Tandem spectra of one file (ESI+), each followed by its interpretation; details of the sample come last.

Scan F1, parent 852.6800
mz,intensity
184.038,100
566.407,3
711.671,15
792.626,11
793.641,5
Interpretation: C50H95NO7P+; most likely C50H94NO7P as [M+H]+. No structure assigned. This scan alone may not settle the call. (p = 0.87). tR 57.3 min.
Peak formulas, by exact mass: 184.038 = C11H6NO2+; 792.626 = C47H87NO6P+ loss of C3H8O; 793.641 = C48H90O6P+ loss of C2H5NO

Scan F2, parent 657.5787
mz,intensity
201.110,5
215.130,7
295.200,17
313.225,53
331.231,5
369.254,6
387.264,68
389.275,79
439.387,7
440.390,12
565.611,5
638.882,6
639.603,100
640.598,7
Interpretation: Composition C43H77O4+; not identified further. This scan alone may not settle the call. Much of the strong signal is not assigned to this ion. tR 57.3 min.

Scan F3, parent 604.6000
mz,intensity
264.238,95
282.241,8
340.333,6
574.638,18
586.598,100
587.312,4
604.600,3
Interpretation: Composition C40H78NO2+; not identified further. This scan alone may not settle the call. Much of the strong signal is not assigned to this ion. tR 57.9 min.

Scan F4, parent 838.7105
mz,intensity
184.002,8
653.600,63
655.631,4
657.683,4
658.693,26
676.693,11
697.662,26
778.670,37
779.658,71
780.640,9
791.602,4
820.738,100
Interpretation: Tentative composition C50H96NO8+. This scan alone may not settle the call. tR 57.5 min.

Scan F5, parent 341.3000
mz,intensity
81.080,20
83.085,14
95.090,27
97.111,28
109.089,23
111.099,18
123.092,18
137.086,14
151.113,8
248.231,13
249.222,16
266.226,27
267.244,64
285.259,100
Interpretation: Low-mass fragments fit 123.092 C7H11N2+, 83.085 C6H11+. No formula scored well. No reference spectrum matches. tR 57.0 min.

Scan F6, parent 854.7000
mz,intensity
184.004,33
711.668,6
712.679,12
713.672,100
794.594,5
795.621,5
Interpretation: Tentative composition C50H97NO7P+. This scan alone may not settle the call. (p = 0.80). tR 58.4 min.
Peak formulas, by exact mass: 795.621 = C47H88O7P+ loss of C3H9N

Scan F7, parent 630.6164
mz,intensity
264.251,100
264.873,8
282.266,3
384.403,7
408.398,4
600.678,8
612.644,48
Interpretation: Tentative composition C42H80NO2+. This scan alone may not settle the call. Much of the strong signal is not assigned to this ion. tR 57.2 min.

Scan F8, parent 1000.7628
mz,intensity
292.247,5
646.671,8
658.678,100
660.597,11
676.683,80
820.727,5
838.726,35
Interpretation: Composition C56H106NO13+; not identified further. Likely class: Sphingolipids. This scan alone may not settle the call. (p = 0.98). tR 58.9 min.
Peak formulas, by exact mass: 292.247 = C15H34NO4+; 676.683 = C49H88+•; 838.726 = C54H96NO5+

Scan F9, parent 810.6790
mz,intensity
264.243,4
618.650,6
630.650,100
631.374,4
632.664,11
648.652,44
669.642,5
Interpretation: A weak lead: HexCer 42:2;O2, C48H91NO8, [M+H]+. This scan alone may not settle the call. (p = 0.67). tR 56.8 min.
Peak formulas, by exact mass: 630.650 = C43H84NO+; 648.652 = C47H84+•

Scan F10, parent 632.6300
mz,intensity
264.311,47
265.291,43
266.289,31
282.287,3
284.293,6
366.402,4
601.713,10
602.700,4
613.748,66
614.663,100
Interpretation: Composition C42H82NO2+; not identified further. This scan alone may not settle the call. Much of the strong signal is not assigned to this ion. tR 57.3 min.

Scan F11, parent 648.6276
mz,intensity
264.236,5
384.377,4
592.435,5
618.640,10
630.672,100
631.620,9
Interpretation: Likely inorganic or metal-containing ion. (p = 0.80). tR 58.2 min.

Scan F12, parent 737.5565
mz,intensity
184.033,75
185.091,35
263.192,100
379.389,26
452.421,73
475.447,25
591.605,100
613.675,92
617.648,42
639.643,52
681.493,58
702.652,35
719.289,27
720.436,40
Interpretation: Tentative composition C42H78N2O6P+. This scan alone may not settle the call. tR 57.3 min.

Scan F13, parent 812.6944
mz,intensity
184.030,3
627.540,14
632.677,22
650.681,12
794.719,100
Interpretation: Tentative composition C48H94NO8+. Much of the strong signal is not assigned to this ion. tR 58.1 min.

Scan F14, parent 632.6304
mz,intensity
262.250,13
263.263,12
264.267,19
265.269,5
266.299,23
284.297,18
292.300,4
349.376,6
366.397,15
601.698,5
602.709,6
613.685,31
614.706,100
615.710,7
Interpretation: Tentative composition C42H82NO2+. This scan alone may not settle the call. tR 58.4 min.

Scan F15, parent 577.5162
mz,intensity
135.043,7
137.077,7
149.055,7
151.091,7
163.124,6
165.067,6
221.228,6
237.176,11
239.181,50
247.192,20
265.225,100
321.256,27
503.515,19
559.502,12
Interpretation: Composition C37H69O4+; not identified further. This scan alone may not settle the call. tR 57.6 min.

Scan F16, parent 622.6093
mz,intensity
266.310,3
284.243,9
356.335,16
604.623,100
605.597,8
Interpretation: Composition C40H80NO3+; not identified further. This scan alone may not settle the call. tR 57.9 min.

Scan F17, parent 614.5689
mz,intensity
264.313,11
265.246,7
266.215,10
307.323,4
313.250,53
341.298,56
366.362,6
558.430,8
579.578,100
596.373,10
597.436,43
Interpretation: Tentative composition C37H76NO5+. This scan alone may not settle the call. tR 57.1 min.

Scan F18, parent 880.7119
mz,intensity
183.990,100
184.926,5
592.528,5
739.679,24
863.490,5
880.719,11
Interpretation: Tentative composition C52H99NO7P+. This scan alone may not settle the call. Much of the strong signal is not assigned to this ion. tR 58.5 min.

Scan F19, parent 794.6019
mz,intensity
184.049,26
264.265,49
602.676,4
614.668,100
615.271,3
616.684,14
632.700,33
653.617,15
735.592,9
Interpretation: Composition C46H85NO7P+; not identified further. This scan alone may not settle the call. Much of the strong signal is not assigned to this ion. tR 57.7 min.

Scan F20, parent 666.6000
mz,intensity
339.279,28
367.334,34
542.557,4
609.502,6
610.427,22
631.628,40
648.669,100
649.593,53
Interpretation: Tentative composition C41H80NO5+. This scan alone may not settle the call. Much of the strong signal is not assigned to this ion. tR 56.9 min.

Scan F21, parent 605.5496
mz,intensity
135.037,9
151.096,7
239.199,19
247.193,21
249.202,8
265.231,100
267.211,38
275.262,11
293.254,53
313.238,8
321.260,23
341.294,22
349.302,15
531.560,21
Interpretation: Tentative composition C39H73O4+. This scan alone may not settle the call. tR 56.8 min.

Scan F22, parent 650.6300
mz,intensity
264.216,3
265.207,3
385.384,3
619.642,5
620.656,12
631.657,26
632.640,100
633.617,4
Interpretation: Likely inorganic or metal-containing ion. (p = 0.80). tR 57.4 min.

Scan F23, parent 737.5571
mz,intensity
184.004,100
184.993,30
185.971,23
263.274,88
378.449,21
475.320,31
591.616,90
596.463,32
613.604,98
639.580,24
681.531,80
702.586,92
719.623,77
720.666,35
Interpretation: Tentative composition C42H78N2O6P+. This scan alone may not settle the call. tR 58.8 min.

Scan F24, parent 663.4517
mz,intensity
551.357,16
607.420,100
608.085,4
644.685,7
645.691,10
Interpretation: Composition C42H64O4P+; not identified further. This scan alone may not settle the call. Much of the strong signal is not assigned to this ion. tR 58.7 min.

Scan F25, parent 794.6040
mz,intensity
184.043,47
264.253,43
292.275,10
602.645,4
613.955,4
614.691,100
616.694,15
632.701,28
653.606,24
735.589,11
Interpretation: Composition C46H85NO7P+; not identified further. This scan alone may not settle the call. Much of the strong signal is not assigned to this ion. tR 58.7 min.

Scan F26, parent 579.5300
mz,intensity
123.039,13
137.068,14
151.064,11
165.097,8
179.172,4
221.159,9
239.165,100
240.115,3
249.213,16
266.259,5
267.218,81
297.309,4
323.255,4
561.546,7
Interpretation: Composition C37H71O4+; not identified further. This scan alone may not settle the call. tR 57.1 min.

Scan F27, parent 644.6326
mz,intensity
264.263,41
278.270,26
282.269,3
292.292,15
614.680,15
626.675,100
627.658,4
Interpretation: Tentative composition C43H82NO2+. This scan alone may not settle the call. Much of the strong signal is not assigned to this ion. tR 58.9 min.

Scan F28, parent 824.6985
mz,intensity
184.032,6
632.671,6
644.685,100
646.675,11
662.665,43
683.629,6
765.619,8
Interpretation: Tentative composition C49H94NO8+. This scan alone may not settle the call. tR 58.7 min.

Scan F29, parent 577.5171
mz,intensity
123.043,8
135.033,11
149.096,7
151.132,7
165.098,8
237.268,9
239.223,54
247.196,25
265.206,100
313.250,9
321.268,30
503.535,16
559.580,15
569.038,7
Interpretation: Tentative composition C37H69O4+. This scan alone may not settle the call. Much of the strong signal is not assigned to this ion. tR 58.8 min.

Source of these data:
Organism: Homo sapiens
MS platform: LTQ Orbitrap Velos
Preparation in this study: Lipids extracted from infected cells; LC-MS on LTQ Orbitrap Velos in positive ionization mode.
Run details: treatment: icSARS-CoV infection; strain: 2B4; method: lipidomics, positive ionization, LTQ Orbitrap Velos; material: cells; dose: MOI 5; time: 60 h post-infection
Data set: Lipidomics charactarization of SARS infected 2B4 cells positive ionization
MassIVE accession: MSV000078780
